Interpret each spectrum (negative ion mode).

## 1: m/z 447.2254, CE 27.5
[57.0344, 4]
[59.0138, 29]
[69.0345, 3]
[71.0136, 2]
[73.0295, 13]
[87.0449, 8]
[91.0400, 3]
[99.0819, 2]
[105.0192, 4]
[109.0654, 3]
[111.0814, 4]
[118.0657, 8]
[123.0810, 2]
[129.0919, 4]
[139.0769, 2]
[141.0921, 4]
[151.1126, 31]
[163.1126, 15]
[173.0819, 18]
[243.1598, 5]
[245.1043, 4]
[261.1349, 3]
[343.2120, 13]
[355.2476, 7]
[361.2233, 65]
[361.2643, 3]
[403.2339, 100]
By mass alone: 87.0449 C4H7O2-, 73.0295 C3H5O2-, 59.0138 C2H3O2-. Formula candidates: C21H35O10-, score 0.38. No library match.

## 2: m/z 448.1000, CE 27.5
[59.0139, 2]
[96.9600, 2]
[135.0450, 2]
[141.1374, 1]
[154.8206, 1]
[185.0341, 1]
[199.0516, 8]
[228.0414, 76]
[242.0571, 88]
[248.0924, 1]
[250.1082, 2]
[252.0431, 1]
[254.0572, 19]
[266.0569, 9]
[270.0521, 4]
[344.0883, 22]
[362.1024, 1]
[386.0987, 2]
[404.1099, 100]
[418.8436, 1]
Precursor loses CO2 to 404.1099. Formula candidates: C19H18N3O10-, score 0.79. If right, neutral C19H19N3O10, [M-H]-. Assuming C19H18N3O10-: main product ions: 404.1099 C18H18N3O8-, 344.0883 C16H14N3O6-, 266.0569 C14H8N3O3-, 254.0572 C13H8N3O3-, 242.0571 C12H8N3O3-, 228.0414 C11H6N3O3-, 199.0516 C11H7N2O2-. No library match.

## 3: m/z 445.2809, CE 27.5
[54.0586, 2]
[59.0138, 100] [C2H3O2-]
[94.0919, 2]
[106.0350, 2]
[193.1463, 3]
[293.2121, 22] [C18H29O3-]
[311.2227, 35] [C18H31O4-]
[443.1550, 3]
Tentative composition C23H41O8-. Confidence 0.73.

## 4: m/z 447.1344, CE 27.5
[78.9590, 11] [O3P-]
[96.9696, 1] [H2O4P-]
[149.0007, 9] [C4H6O4P-]
[158.9250, 1]
[179.0118, 2] [C5H8O5P-]
[334.3864, 1]
[347.0814, 1] [C14H21O6P2-]
[417.1222, 1]
[431.1035, 1] [C18H25O8P2- (CH4 lost)]
[447.1346, 100] [C19H29O8P2- (precursor)]
Tentative composition C19H29O8P2-. Confidence 0.57.
Candidates for C19H30O8P2 [M-H]-, with the chance of each: CC(C)(C)c1ccc(OP2(=O)OCC3(COP(=O)(O)OC3)CO2)c(C(C)(C)C)c1, p=0.47; none of these, p=0.53

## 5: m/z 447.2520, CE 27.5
[78.9589, 5] [O3P-]
[110.9854, 4]
[152.9956, 3]
[167.0116, 3]
[185.0223, 2]
[279.2329, 100] [C18H31O2-]
[447.2528, 25] [C22H40O7P- (precursor)]
[M-H]- of C22H41O7P; a weak lead is CCCCCC=CCC=CCCCCCCCC(=O)OCC(O)COP(=O)(O)OC or something close to it. Class: Glycerophospholipids. Confidence 0.56.
Candidates for C22H41O7P [M-H]-, with the chance of each: CCCCCC=CCC=CCCCCCCCC(=O)OCC(O)COP(=O)(O)OC, p=0.56; CCCCCC=CCC=CCCCCCCCC(=O)OC(CO)COP(=O)(O)OC (in silico), p=0.06; none of these, p=0.38

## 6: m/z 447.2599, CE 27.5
[59.0137, 13] [C2H3O2-]
[71.0137, 6] [C3H3O2-]
[96.0306, 3]
[168.0936, 3]
[185.1180, 12] [C10H17O3-]
[249.1857, 4] [C16H25O2-]
[267.1964, 5] [C16H27O3-]
[285.2062, 20]
[349.0320, 3]
[447.2606, 100] [C22H39O9- (precursor)]
C22H39O9-; most likely C22H40O9 as [M-H]-. No structure assigned. Confidence 0.78.
Candidates for C22H40O9 [M-H]-, with the chance of each: O=C(O)CCCCCCCCCCCCCCC(=O)OC1OC(CO)C(O)C(O)C1O (in silico), p=0.07; O=C(O)CCCCCCCC(=O)CCCCCCCOC1OC(CO)C(O)C(O)C1O, p=0.04; O=C(O)CCCCCCC(=O)CCCCCCCCOC1OC(CO)C(O)C(O)C1O, p=0.04; none of these, p=0.85

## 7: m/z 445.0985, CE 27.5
[59.0138, 53] [C2H3O2-]
[103.0036, 100] [C3H3O4-]
[135.0450, 10] [C8H7O2-]
[152.0119, 2]
[161.0245, 38] [C9H5O3-]
[167.0351, 3]
[179.0349, 18] [C9H7O4-]
[179.0551, 2]
[341.0871, 39]
Tentative composition C18H21O13-. Confidence 0.84.

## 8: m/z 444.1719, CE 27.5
[59.0137, 35] [C2H3O2-]
[64.0922, 2]
[71.0137, 19] [C3H3O2-]
[89.0243, 56] [C3H5O3-]
[101.0245, 21] [C4H5O3-]
[102.0559, 47] [C4H8NO2-]
[113.0241, 15] [C5H5O3-]
[119.0347, 22] [C4H7O4-]
[143.0349, 3]
[161.0455, 3]
[179.0557, 4] [C6H11O6-]
[341.1086, 100] [C12H21O11-]
[444.1717, 9] [C16H30NO13- (precursor)]
Tentative composition C16H30NO13-. Confidence 0.73.

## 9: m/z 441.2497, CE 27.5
[59.0138, 100] [C2H3O2-]
[102.9982, 5]
[316.0398, 5]
[386.8265, 6]
[412.0511, 5]
C23H37O8-; most likely C22H36O6 as [M+HCOO]-. No structure assigned. Confidence 0.74.

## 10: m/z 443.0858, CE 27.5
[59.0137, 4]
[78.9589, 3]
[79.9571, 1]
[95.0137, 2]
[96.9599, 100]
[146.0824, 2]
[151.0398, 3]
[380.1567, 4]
Formula candidates: C20H19N4O4S2-, score 0.41. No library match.

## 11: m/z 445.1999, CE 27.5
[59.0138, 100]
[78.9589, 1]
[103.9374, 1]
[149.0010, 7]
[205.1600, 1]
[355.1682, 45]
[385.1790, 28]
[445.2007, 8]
Precursor loses C2H4O2 to 385.1790. Formula candidates: C21H34O8P-, score 0.86. If right, neutral C21H35O8P, [M-H]-. Assuming C21H34O8P-: peaks explained: 385.1790 C19H30O6P-, 355.1682 C18H28O5P-, 149.0010 C4H6O4P-, 59.0138 C2H3O2-. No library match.

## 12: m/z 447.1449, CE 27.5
[78.9590, 7]
[110.9852, 2]
[118.9185, 1]
[139.0399, 7] [C7H7O3-]
[145.0296, 9] [C9H5O2-]
[151.0396, 2]
[152.9957, 10]
[191.0715, 2]
[199.9909, 1]
[216.0781, 1]
[225.0921, 5] [C15H13O2-]
[225.7371, 1]
[241.0865, 5] [C15H13O3-]
[242.0953, 5]
[243.0303, 5] [C13H7O5-]
[257.1179, 2]
[258.0528, 11]
[268.0735, 7]
[269.0821, 75] [C16H13O4-]
[271.0604, 7]
[279.2329, 100]
[283.0984, 9] [C17H15O4-]
[286.0848, 25] [C16H14O5-•]
[295.0606, 2]
[301.1082, 78] [C17H17O5-]
[315.7270, 2]
[447.1465, 41] [C26H23O7- (precursor)]
Tentative composition C26H23O7-. Confidence 0.70.

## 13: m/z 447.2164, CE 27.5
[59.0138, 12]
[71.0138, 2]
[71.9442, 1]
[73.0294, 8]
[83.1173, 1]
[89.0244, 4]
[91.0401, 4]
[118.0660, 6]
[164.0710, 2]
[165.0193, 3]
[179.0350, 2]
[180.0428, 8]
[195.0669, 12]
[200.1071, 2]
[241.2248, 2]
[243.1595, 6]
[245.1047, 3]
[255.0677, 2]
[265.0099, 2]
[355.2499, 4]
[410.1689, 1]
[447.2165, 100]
By mass alone: 118.0660 C8H8N-, 91.0401 C3H7O3-, 89.0244 C3H5O3-, 73.0294 C3H5O2-, 71.0138 C3H3O2-, 59.0138 C2H3O2-. No formula scored well. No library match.

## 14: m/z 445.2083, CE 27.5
[55.9110, 1]
[57.0345, 1]
[59.0137, 18] [C2H3O2-]
[71.0137, 39] [C3H3O2-]
[73.0294, 17] [C3H5O2-]
[83.0139, 5] [C4H3O2-]
[85.0295, 14] [C4H5O2-]
[86.0102, 1]
[87.0084, 1]
[89.0243, 18] [C3H5O3-]
[95.0136, 2] [C5H3O2-]
[99.0086, 9] [C4H3O3-]
[101.0243, 38] [C4H5O3-]
[111.9910, 1]
[113.0244, 23] [C5H5O3-]
[115.0398, 1]
[119.0345, 4] [C4H7O4-]
[125.0243, 3] [C6H5O3-]
[131.0348, 1]
[132.0583, 2]
[140.9288, 1]
[143.0346, 1]
[149.0452, 1]
[158.8277, 1]
[159.0297, 5] [C6H7O5-]
[161.0453, 16] [C6H9O5-]
[223.1210, 1]
[239.1074, 1]
[266.1058, 1]
[278.0001, 1]
[313.1664, 10] [C16H25O6-]
[356.8856, 1]
[445.2081, 100] [C21H33O10- (precursor)]
[M-H]- of C21H34O10; a weak lead is CC1(C)C2C=C(COC3OC(COC4OCC(O)(CO)C4O)C(O)C(O)C3O)CC1C2 or something close to it. Class: Prenol lipids. Confidence 0.51.
Candidates for C21H34O10 [M-H]-, with the chance of each: CC1(C)C2C=C(COC3OC(COC4OCC(O)(CO)C4O)C(O)C(O)C3O)CC1C2, p=0.09; CC1(C)C2CC=C(COC3OC(COC4OCC(O)(CO)C4O)C(O)C(O)C3O)C1C2, p=0.09; C=C1C(OC2OC(COC3OCC(O)(CO)C3O)C(O)C(O)C2O)CC2CC1C2(C)C, p=0.05; CC1(C)C2CC=C(COC3OC(COC4OC(CO)C(O)C4O)C(O)C(O)C3O)C1C2, p=0.03; none of these, p=0.74

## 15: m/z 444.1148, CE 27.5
[56.9050, 1]
[71.0138, 14] [C3H3O2-]
[87.0082, 1]
[88.0402, 6] [C3H6NO2-]
[96.9598, 7]
[108.0213, 7] [C6H4O2-•]
[111.0086, 2] [C5H3O3-]
[114.0196, 40] [C4H4NO3-]
[115.0035, 26] [C4H3O4-]
[123.0451, 28] [C7H7O2-]
[132.0299, 10] [C4H6NO4-]
[149.0239, 2] [C8H5O3-]
[150.0555, 2]
[151.0271, 17] [C7H5NO3-•]
[152.0117, 2]
[166.0509, 50] [C8H8NO3-]
[167.0347, 26] [C8H7O4-]
[176.0718, 2]
[178.0521, 1]
[179.0582, 7] [C9H9NO3-•]
[191.0211, 2]
[194.0816, 2]
[220.0623, 10] [C11H10NO4-]
[238.0716, 12] [C11H12NO5-]
[259.9250, 1]
[300.8167, 1]
[329.0877, 5] [C14H17O9-]
[337.0097, 1]
[350.4197, 2]
[444.1144, 100] [C18H22NO12- (precursor)]
C18H22NO12-; most likely C18H23NO12 as [M-H]-. No structure assigned. Confidence 0.80.

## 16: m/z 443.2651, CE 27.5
[59.0138, 100] [C2H3O2-]
[79.0945, 4]
[97.8940, 5]
[102.0088, 5]
[105.0061, 4]
[127.9720, 4]
[291.2007, 6]
[294.2688, 7]
Tentative composition C23H39O8-. Confidence 0.82.

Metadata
Species named by the depositors: Selaginella moellendorffii
Acquired on: Q Exactive
Study: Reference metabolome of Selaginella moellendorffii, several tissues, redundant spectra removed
